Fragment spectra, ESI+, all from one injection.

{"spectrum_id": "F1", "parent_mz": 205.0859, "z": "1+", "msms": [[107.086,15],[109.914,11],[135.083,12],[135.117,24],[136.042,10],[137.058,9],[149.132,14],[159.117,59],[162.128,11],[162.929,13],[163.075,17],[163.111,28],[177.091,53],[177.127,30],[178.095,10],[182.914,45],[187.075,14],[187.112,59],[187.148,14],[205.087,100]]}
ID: Best ion formula, uncertain: C12H13O3+. The call may need more than this one scan. RT = 59 s

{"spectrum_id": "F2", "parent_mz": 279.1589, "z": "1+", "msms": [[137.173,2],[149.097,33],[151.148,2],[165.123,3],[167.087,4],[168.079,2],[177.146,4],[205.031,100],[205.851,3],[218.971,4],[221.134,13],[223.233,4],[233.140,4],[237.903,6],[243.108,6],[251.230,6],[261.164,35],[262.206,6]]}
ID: The ion is C16H23O4+. This scan alone may not settle the call. Some main peaks are unassigned, so the spectrum may be mixed. RT = 154 s

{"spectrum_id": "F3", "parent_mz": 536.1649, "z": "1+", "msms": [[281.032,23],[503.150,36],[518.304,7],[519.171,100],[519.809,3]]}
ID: Reads as siloxane background ion. This scan alone may not settle the call. (p = 0.93). RT = 67 s

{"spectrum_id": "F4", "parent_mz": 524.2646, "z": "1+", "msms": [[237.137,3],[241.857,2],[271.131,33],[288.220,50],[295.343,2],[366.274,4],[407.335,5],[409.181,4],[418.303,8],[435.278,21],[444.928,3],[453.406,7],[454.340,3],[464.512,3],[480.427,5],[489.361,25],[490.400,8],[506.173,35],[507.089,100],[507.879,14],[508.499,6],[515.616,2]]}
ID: The ion is C23H38N7O5S+. This scan alone may not settle the call. RT = 150 s

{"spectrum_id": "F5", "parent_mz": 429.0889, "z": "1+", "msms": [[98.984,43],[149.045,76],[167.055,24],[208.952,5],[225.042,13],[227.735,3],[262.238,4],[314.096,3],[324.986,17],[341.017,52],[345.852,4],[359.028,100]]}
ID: Reads as siloxane background ion. (p = 0.95). RT = 62 s

{"spectrum_id": "F6", "parent_mz": 210.1964, "z": "1+", "msms": [[98.096,11,"C6H12N+"],[106.891,7],[106.929,5],[110.061,6],[113.107,6,"C6H13N2+"],[119.945,5],[126.847,5],[138.128,26,"C9H16N+"],[142.062,12],[148.112,7],[150.092,8],[150.128,4,"C10H16N+"],[150.933,5],[153.138,100,"C9H17N2+"],[164.107,20],[167.993,18],[168.065,7],[178.130,5],[192.101,13],[193.134,5],[193.150,5],[210.196,23,"precursor"]]}
ID: Best ion formula, uncertain: C12H24N3+. The call may need more than this one scan. (p = 0.83). RT = 102 s

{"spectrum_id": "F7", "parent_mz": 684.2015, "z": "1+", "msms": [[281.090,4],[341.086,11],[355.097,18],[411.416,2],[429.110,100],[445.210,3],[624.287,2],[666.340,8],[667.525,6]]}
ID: Reads as siloxane background ion. This scan alone may not settle the call. (p = 0.93). RT = 97 s

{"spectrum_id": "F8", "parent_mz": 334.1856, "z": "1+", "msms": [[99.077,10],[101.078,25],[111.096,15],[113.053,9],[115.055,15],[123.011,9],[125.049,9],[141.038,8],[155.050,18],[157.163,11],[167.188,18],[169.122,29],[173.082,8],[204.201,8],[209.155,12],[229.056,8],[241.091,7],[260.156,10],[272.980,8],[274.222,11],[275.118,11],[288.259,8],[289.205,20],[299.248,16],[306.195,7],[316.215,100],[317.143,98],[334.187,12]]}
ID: By mass alone: 169.122 C10H17O2+, 115.055 C9H7+. RT = 96 s

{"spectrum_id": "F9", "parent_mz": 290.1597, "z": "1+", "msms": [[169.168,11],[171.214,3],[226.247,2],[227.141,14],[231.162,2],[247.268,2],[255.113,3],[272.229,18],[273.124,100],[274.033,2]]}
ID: The ion is C13H24NO6+. This scan alone may not settle the call. Some main peaks are unassigned, so the spectrum may be mixed. RT = 126 s

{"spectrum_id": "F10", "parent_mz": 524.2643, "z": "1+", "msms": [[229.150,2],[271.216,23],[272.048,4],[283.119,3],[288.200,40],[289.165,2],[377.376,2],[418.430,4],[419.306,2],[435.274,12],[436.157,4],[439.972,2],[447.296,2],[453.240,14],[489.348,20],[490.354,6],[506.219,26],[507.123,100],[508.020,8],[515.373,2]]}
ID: The ion is C23H38N7O5S+. This scan alone may not settle the call. RT = 85 s

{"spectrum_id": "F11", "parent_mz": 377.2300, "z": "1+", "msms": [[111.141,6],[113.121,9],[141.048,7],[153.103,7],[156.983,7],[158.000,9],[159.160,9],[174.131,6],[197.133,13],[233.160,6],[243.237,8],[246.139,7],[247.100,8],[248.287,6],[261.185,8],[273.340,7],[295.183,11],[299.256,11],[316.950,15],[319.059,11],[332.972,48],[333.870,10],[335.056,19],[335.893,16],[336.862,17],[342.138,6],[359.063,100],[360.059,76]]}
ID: By mass alone: 159.160 C7H19N4+, 153.103 C8H13N2O+. RT = 123 s

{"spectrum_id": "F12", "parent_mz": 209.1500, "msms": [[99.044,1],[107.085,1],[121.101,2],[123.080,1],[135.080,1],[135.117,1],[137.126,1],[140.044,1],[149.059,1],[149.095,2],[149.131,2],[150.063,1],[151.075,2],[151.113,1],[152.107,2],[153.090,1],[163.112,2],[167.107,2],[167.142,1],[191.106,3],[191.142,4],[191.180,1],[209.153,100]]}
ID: No confident match or formula. RT = 109 s

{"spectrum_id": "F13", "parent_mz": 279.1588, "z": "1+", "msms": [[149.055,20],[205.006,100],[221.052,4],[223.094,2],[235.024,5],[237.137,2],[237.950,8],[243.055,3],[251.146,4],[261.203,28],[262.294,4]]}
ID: The ion is C16H23O4+. This scan alone may not settle the call. Some main peaks are unassigned, so the spectrum may be mixed. RT = 89 s

{"spectrum_id": "F14", "parent_mz": 222.1100, "msms": [[91.054,1,"C7H7+"],[119.049,5,"C8H7O+"],[163.039,2,"C9H7O3+"],[163.075,2,"C10H11O2+"],[164.106,1],[164.957,1],[178.122,20,"C11H16NO+"],[182.914,1],[204.101,1],[204.138,2],[222.112,100,"precursor"]]}
ID: Ion C12H16NO3+, likely [M+H]+ of C12H15NO3; structure open. (p = 0.87). RT = 111 s

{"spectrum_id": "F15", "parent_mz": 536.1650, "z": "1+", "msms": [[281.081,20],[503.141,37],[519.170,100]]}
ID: Reads as siloxane background ion. This scan alone may not settle the call. (p = 0.93). RT = 131 s

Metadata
Sample origin: Homo sapiens
Instrument: LTQ Orbitrap Velos
Material: primary human airway epithelial cells
Method: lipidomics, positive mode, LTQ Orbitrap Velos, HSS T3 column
Time: 0 h
Treatment: icMERS-CoV infection
Extract: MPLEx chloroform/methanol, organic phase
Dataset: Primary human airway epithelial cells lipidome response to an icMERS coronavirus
